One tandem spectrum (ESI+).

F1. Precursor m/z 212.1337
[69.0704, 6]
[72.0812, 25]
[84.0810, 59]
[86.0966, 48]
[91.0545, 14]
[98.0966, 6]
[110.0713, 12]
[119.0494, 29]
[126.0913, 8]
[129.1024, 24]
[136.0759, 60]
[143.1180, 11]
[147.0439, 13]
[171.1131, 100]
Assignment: No confident formula. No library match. Observed at 2.8 min.

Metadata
Source given for the study: 818|Bacteroides thetaiotaomicron
Acquired on: Q Exactive
Study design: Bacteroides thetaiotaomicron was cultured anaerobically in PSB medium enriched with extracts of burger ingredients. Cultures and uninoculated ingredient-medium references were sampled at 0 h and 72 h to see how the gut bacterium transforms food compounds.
Medium: PSB
Extract: C18 SPE, methanol-water (1:1)
Treatment: Mayonnaise extract
Method: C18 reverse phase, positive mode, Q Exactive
Time: 0 h
Study: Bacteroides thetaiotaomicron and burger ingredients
